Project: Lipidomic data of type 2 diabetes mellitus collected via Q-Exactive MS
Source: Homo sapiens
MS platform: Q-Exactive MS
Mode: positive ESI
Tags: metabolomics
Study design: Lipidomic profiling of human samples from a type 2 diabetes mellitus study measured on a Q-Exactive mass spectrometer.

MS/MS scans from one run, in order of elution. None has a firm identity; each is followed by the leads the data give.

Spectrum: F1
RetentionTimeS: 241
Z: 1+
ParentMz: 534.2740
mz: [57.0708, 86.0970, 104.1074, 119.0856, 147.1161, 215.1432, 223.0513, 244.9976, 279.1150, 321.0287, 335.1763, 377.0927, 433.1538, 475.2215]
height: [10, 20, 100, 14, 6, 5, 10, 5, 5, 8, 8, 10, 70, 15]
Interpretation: By mass alone: 119.0856 C9H11+, 104.1074 C5H14NO+, 86.0970 C5H12N+. Possible markers: 104.1074 (choline). No confident formula. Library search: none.

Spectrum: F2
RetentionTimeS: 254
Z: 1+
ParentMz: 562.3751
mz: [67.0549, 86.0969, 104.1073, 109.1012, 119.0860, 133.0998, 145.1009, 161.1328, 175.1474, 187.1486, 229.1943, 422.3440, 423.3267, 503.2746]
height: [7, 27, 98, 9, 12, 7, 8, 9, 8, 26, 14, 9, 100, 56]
label: ["C5H7+", "C5H12N+", "C5H14NO+", "C8H13+", "C9H11+", null, "C11H13+", "C12H17+", null, "C14H19+", null, "C29H44NO+", "C29H43O2+", null]
Interpretation: Tentative composition C32H52NO7+. A better scan would help confirm this.

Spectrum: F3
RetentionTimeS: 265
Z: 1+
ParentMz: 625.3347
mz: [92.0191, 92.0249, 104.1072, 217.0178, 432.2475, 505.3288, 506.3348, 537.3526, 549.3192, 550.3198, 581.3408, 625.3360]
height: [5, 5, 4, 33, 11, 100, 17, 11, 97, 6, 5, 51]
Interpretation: C34H50NaO9+; most likely C34H50O9 as [M+Na]+. No structure assigned.
